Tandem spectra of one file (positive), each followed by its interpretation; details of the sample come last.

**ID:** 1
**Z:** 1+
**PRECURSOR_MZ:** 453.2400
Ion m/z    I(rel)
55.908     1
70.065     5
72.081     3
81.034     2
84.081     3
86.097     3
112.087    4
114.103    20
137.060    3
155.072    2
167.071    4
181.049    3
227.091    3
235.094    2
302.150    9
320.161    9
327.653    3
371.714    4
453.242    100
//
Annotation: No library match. No confident formula. Small ions: 167.071 C9H11O3+, 137.060 C8H9O2+, 114.103 C5H12N3+, 112.087 C5H10N3+, 86.097 C5H12N+, 84.081 C5H10N+, 81.034 C5H5O+, 72.081 C4H10N+, 70.065 C4H8N+. It comes off at 3.0 min.

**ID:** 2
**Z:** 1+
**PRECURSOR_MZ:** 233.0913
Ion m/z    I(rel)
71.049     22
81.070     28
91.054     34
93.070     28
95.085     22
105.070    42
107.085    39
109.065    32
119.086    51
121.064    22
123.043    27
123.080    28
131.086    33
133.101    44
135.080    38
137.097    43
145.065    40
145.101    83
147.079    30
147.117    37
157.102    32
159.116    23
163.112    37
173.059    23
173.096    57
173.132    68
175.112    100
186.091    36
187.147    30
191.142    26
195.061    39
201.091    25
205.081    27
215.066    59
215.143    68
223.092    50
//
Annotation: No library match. No confident formula. Small ions: 137.097 C9H13O+, 135.080 C9H11O+, 133.101 C10H13+, 131.086 C10H11+, 119.086 C9H11+, 109.065 C7H9O+, 107.085 C8H11+, 105.070 C8H9+, 95.085 C7H11+, 93.070 C7H9+, 91.054 C7H7+, 81.070 C6H9+. It comes off at 3.2 min.

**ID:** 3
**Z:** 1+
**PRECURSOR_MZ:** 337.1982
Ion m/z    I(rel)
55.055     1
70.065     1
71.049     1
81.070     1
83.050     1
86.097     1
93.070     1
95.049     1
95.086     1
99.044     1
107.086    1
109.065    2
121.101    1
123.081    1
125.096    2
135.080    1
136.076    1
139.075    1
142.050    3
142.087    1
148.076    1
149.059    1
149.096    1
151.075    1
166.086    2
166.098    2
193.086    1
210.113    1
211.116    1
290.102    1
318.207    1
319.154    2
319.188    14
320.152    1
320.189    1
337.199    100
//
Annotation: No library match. No confident formula. Losses from the precursor: H2O to 319.188. Small ions: 142.087 C7H12NO2+, 136.076 C8H10NO+, 125.096 C8H13O+, 123.081 C8H11O+, 121.101 C9H13+, 109.065 C7H9O+, 107.086 C8H11+, 99.044 C5H7O2+, 95.086 C7H11+, 95.049 C6H7O+, 93.070 C7H9+, 86.097 C5H12N+, 81.070 C6H9+, 71.049 C4H7O+, 70.065 C4H8N+. It comes off at 3.2 min.

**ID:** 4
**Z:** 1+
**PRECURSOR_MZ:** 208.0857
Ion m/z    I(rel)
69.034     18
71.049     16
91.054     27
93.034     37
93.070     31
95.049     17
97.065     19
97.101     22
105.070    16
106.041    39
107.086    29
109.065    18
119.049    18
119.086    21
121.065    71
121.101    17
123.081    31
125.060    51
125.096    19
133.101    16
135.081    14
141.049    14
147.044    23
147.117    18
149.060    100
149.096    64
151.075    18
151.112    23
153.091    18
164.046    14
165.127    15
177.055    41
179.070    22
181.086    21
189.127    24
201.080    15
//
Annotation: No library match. No confident formula. Small ions: 135.081 C9H11O+, 105.070 C8H9+, 97.065 C6H9O+, 91.054 C7H7+, 71.049 C4H7O+, 69.034 C4H5O+. It comes off at 3.3 min.

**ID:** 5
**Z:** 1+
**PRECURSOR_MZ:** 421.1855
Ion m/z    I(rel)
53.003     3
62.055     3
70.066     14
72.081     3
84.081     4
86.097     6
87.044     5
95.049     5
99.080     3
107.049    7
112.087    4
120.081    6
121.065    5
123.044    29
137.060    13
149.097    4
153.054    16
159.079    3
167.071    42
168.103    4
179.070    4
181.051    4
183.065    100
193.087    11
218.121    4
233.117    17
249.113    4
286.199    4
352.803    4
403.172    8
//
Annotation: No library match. No confident formula. Small ions: 123.044 C7H7O2+, 121.065 C8H9O+, 120.081 C8H10N+, 107.049 C7H7O+, 87.044 C4H7O2+, 86.097 C5H12N+, 70.066 C4H8N+. It comes off at 3.3 min.

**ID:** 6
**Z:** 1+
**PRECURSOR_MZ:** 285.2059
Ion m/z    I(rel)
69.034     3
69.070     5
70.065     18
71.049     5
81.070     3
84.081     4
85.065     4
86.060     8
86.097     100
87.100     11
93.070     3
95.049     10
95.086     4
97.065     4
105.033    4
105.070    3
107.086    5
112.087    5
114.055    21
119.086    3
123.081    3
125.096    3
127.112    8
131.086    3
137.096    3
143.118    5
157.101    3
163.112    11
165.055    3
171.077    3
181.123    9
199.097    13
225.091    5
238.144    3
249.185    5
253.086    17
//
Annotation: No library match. No confident formula. Small ions: 127.112 C8H15O+, 95.049 C6H7O+, 86.097 C5H12N+, 70.065 C4H8N+. It comes off at 3.4 min.

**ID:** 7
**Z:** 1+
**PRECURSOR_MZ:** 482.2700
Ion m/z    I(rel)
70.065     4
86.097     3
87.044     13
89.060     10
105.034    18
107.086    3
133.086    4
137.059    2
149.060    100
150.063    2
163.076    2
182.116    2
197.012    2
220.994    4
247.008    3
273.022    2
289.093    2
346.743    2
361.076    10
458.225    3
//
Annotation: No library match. No confident formula. Small ions: 89.060 C4H9O2+, 87.044 C4H7O2+. It comes off at 3.4 min.

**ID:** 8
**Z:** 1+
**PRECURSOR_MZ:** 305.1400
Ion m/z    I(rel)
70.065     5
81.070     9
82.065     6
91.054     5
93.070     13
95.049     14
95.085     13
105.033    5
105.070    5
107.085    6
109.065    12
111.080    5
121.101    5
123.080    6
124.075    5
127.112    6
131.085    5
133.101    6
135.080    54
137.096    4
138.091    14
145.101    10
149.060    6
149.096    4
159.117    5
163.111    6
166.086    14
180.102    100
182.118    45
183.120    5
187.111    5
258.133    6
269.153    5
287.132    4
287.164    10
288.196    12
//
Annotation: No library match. No confident formula. Small ions: 159.117 C12H15+, 145.101 C11H13+, 133.101 C10H13+, 131.085 C10H11+, 127.112 C8H15O+, 121.101 C9H13+, 107.085 C8H11+, 95.085 C7H11+, 93.070 C7H9+, 82.065 C5H8N+, 81.070 C6H9+. It comes off at 3.6 min.

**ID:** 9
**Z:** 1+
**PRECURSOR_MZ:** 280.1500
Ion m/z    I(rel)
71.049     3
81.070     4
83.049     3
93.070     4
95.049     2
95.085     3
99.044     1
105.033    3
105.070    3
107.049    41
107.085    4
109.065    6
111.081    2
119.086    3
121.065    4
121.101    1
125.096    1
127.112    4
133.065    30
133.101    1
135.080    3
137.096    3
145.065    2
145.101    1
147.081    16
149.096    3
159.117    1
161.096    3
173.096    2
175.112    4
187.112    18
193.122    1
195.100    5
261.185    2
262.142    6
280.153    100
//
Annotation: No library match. No confident formula. Small ions: 119.086 C9H11+, 109.065 C7H9O+, 107.085 C8H11+, 95.085 C7H11+, 93.070 C7H9+, 83.049 C5H7O+, 81.070 C6H9+, 71.049 C4H7O+. It comes off at 3.7 min.

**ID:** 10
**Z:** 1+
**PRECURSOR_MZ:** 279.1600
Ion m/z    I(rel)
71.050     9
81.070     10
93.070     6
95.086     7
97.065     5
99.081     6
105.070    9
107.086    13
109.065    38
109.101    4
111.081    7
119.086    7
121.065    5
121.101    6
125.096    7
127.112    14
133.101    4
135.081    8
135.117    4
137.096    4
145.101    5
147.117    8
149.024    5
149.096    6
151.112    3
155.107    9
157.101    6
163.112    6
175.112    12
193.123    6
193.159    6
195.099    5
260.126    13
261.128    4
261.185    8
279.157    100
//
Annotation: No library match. No confident formula. Losses from the precursor: C5H8O4 to 147.117, C6H10O4 to 133.101. Small ions: 163.112 C11H15O+, 157.101 C12H13+, 155.107 C9H15O2+, 149.096 C10H13O+, 147.117 C11H15+, 145.101 C11H13+, 137.096 C9H13O+, 135.117 C10H15+, 135.081 C9H11O+, 133.101 C10H13+, 127.112 C8H15O+, 125.096 C8H13O+, 121.101 C9H13+, 121.065 C8H9O+, 119.086 C9H11+, 111.081 C7H11O+, 109.101 C8H13+, 109.065 C7H9O+, 107.086 C8H11+, 105.070 C8H9+, 99.081 C6H11O+, 97.065 C6H9O+, 95.086 C7H11+, 93.070 C7H9+, 81.070 C6H9+, 71.050 C4H7O+. It comes off at 3.7 min.

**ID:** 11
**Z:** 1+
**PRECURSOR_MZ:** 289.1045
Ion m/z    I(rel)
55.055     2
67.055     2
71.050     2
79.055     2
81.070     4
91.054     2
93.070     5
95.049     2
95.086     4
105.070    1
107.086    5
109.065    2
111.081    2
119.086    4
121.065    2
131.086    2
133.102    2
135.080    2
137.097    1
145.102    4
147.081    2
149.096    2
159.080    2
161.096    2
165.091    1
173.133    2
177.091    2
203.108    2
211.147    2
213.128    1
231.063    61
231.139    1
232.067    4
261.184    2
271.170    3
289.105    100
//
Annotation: Likely formula C14H18O5 ([M+Na]+, ion C14H18NaO5+). Estimated probability 0.83. It comes off at 3.8 min.
Assigned peaks: 289.105 precursor; 231.063 C11H12NaO4+ (C3H6O lost); 145.102 C11H13+; 119.086 C9H11+; 107.086 C8H11+; 95.086 C7H11+; 93.070 C7H9+; 81.070 C6H9+

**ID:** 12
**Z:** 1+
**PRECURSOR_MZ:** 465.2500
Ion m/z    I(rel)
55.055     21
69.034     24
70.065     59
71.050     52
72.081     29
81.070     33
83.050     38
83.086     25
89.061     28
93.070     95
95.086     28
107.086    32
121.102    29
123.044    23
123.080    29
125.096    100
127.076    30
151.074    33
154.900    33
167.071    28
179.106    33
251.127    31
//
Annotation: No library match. Tentative formulas, best first: C26H33N4O4+ (score 0.15, explains 91%). Small ions: 167.071 C9H11O3+, 127.076 C7H11O2+, 125.096 C8H13O+, 121.102 C9H13+, 107.086 C8H11+, 95.086 C7H11+, 93.070 C7H9+, 83.086 C6H11+, 83.050 C5H7O+, 81.070 C6H9+, 72.081 C4H10N+, 71.050 C4H7O+, 70.065 C4H8N+, 69.034 C4H5O+, 55.055 C4H7+. It comes off at 3.9 min.

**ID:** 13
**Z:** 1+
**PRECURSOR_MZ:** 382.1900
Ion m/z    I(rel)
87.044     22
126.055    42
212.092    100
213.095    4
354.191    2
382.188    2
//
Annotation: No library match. No confident formula. Small ions: 126.055 C6H8NO2+, 87.044 C4H7O2+. It comes off at 3.9 min.

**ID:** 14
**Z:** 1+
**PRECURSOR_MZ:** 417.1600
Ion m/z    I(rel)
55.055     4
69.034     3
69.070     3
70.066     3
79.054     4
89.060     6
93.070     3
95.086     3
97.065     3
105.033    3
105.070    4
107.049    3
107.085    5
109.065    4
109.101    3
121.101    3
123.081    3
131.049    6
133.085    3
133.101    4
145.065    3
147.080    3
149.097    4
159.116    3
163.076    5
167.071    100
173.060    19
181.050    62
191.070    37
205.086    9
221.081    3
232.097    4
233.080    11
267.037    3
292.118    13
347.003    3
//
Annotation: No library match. No confident formula. Small ions: 107.085 C8H11+, 89.060 C4H9O2+. It comes off at 4.0 min.

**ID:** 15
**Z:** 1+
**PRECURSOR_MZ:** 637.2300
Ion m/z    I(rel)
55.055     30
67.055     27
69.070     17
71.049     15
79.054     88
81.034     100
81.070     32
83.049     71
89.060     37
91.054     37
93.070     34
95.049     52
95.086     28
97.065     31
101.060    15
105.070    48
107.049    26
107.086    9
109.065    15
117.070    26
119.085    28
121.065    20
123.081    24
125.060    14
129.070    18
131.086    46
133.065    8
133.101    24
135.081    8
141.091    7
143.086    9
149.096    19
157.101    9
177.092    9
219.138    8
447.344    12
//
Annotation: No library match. Tentative formulas, best first: C22H41N2O19+ (score 0.23, explains 100%); C25H42NaO17+ (score 0.15, explains 100%); C34H37O12+ (score 0.11, explains 100%). Small ions: 157.101 C12H13+, 149.096 C10H13O+, 143.086 C11H11+, 135.081 C9H11O+, 133.101 C10H13+, 131.086 C10H11+, 129.070 C10H9+, 125.060 C7H9O2+, 123.081 C8H11O+, 121.065 C8H9O+, 119.085 C9H11+, 117.070 C9H9+, 109.065 C7H9O+, 107.086 C8H11+, 107.049 C7H7O+, 105.070 C8H9+, 101.060 C5H9O2+, 95.086 C7H11+, 95.049 C6H7O+, 93.070 C7H9+, 91.054 C7H7+, 89.060 C4H9O2+, 83.049 C5H7O+, 81.070 C6H9+, 81.034 C5H5O+, 79.054 C6H7+, 71.049 C4H7O+, 69.070 C5H9+, 67.055 C5H7+, 55.055 C4H7+. It comes off at 4.0 min.

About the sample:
Source: Homo sapiens
MS platform: Q Exactive
Run details: material: feces; method: C18 RP-UHPLC Q Exactive positive; extract: 100% water; swab type: S2
Project: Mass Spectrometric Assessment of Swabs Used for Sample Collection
